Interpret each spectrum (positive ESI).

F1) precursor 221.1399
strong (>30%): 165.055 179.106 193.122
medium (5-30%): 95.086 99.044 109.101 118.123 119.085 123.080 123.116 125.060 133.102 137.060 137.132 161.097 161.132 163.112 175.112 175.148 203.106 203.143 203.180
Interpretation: Small ions: 118.123 C6H16NO+. tR 38.2 min.

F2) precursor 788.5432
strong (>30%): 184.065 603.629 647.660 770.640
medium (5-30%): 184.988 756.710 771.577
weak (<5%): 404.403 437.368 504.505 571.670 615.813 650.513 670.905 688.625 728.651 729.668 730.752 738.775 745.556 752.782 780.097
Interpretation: Ion formula probably C42H79NO10P+. Some main peaks are unassigned, so the spectrum may be mixed. tR 37.8 min.

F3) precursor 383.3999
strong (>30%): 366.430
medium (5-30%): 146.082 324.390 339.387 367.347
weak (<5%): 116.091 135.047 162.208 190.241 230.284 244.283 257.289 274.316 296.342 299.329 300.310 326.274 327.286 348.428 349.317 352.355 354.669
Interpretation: Ion formula C24H51N2O+; adduct and structure open. A better scan would help confirm this. Some main peaks are unassigned, so the spectrum may be mixed. tR 37.1 min.

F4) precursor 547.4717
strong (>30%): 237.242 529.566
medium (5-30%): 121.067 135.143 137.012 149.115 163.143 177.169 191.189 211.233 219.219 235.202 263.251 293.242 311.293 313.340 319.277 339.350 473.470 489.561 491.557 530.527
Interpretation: Neutral losses: C2H2O3 to 473.470. Ion formula C35H63O4+; adduct and structure open. A better scan would help confirm this. tR 37.6 min.

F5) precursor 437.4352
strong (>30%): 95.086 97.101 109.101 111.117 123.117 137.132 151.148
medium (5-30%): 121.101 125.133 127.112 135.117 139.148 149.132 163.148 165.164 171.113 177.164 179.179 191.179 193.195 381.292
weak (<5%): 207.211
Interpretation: Ion C29H57O2+, likely [M+H]+ of C29H56O2; structure open. Estimated probability 0.86. tR 38.8 min.

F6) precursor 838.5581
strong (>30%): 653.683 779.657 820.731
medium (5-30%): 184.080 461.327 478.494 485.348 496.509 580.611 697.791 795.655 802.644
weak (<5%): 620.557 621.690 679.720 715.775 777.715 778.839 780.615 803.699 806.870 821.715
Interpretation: Ion formula probably C46H81NO10P+. Some main peaks are unassigned, so the spectrum may be mixed. tR 37.5 min.

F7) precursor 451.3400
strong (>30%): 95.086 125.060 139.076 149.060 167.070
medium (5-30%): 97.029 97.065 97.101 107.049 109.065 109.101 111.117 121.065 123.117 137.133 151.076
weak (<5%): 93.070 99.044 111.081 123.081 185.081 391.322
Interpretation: Small ions: 137.133 C10H17+, 123.117 C9H15+, 111.117 C8H15+, 109.101 C8H13+, 97.101 C7H13+, 95.086 C7H11+. Candidate ion formulas, none certain: C27H47O5+ (100% of fragment height). tR 38.9 min.

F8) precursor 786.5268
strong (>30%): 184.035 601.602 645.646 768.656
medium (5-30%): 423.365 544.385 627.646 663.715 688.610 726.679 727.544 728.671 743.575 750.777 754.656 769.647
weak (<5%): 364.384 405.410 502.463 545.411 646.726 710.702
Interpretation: Ion formula probably C42H77NO10P+. Some main peaks are unassigned, so the spectrum may be mixed. tR 39.0 min.

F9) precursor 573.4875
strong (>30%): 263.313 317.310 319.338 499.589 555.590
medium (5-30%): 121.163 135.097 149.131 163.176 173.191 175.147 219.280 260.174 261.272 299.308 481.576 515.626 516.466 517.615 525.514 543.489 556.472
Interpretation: Ion formula probably C37H65O4+. tR 38.9 min.

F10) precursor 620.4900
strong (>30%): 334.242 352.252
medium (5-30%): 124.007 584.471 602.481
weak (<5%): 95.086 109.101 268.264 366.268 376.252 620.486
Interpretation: Neutral losses: H2O to 602.481, 2 H2O to 584.471. [M+H]+ of C34H69NO6S; a weak lead is Sulfobacin A, CC(C)CCCCCCCCCCCC(O)CC(=O)NC(CS(=O)(=O)O)C(O)CCCCCCCCCCCC(C)C or something close to it. Likely class: Fatty Acyls. Estimated probability 0.52. tR 37.2 min.
Ranked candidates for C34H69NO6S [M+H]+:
- Sulfobacin A, CC(C)CCCCCCCCCCCC(O)CC(=O)NC(CS(=O)(=O)O)C(O)CCCCCCCCCCCC(C)C 0.52
- CCCCCCCCCCCCCCCC(O)C(=O)NC(CS(=O)(=O)O)C(O)CCCCCCCCCCCCCC 0.09
- something else 0.39

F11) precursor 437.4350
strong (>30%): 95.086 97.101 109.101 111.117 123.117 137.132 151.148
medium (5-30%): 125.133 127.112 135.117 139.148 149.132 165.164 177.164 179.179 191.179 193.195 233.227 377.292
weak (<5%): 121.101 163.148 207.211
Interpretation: Ion C29H57O2+, likely [M+H]+ of C29H56O2; structure open. Estimated probability 0.86. tR 37.1 min.

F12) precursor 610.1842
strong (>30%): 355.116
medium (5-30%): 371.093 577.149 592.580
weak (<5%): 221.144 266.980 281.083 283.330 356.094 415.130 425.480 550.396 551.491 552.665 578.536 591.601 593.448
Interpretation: Likely siloxane background ion. A better scan would help confirm this. Estimated probability 0.93. tR 38.3 min.

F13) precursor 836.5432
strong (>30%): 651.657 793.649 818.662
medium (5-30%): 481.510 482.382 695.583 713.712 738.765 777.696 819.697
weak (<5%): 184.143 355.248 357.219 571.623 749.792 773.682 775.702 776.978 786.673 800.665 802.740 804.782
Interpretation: Ion formula C46H79NO10P+; adduct and structure open. A better scan would help confirm this. Some main peaks are unassigned, so the spectrum may be mixed. tR 37.3 min.

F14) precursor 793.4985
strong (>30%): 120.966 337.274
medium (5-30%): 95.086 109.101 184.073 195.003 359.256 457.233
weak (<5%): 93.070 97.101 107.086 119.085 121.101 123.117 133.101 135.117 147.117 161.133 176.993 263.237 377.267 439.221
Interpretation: Ion C42H75NaO10P+, likely [M+Na]+ of C42H75O10P; structure open. Estimated probability 0.71. tR 37.3 min.

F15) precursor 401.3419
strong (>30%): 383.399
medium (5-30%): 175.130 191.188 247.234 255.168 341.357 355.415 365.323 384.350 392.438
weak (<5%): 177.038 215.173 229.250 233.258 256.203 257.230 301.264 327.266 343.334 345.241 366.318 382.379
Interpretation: Neutral losses: 2 H2O to 365.323. Ion formula C27H45O2+; adduct and structure open. A better scan would help confirm this. Some main peaks are unassigned, so the spectrum may be mixed. tR 38.3 min.

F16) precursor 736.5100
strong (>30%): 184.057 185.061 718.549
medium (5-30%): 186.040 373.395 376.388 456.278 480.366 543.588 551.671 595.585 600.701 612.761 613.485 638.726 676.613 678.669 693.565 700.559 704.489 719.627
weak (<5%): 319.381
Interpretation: Ion formula probably C38H75NO10P+. tR 37.7 min.

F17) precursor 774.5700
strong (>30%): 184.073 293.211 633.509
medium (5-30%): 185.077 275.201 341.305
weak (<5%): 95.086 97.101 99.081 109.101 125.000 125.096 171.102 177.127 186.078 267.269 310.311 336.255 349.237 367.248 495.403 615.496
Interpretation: Ion C42H81NO9P+, likely [M+H]+ of C42H80NO9P; structure open. Estimated probability 0.81. tR 37.0 min.

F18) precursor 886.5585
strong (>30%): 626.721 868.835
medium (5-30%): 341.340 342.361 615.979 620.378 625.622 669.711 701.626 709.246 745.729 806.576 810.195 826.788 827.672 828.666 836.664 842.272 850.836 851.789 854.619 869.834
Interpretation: Ion formula probably C50H81NO10P+. A better scan would help confirm this. tR 37.9 min.

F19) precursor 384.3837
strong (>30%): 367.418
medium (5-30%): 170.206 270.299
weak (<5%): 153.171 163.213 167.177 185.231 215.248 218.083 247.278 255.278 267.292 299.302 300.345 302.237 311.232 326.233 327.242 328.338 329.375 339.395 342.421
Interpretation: Ion formula probably C24H50NO2+. tR 38.9 min.

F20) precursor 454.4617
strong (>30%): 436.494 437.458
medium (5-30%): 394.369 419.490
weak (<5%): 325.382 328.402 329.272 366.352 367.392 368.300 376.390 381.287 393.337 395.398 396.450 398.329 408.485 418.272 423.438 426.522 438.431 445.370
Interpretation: Ion formula probably C29H60NO2+. Estimated probability 0.79. tR 37.2 min.

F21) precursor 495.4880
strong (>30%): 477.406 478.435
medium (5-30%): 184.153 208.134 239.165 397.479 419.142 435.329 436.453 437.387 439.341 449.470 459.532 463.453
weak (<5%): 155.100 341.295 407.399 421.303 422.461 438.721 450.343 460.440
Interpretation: Ion formula C31H63N2O2+; adduct and structure open. A better scan would help confirm this. Some main peaks are unassigned, so the spectrum may be mixed. tR 37.1 min.

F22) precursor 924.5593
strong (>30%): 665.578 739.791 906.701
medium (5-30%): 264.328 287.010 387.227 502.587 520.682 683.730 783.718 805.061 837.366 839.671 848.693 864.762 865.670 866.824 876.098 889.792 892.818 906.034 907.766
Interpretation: Ion formula probably C49H83NO13P+. Some main peaks are unassigned, so the spectrum may be mixed. tR 37.9 min.

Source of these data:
Source: Mus musculus; MERS coronavirus
Mass spectrometer: LTQ Orbitrap Velos
Time: day 2
Treatment: icMERS-CoV MA1 infection, 5x10^4 pfu
Strain: C57BL/6J-hDPP4
Method: lipidomics LC-MS/MS positive mode, LTQ Orbitrap Velos, HSS T3
Material: lung
Dose: 5x10^4 pfu
Project: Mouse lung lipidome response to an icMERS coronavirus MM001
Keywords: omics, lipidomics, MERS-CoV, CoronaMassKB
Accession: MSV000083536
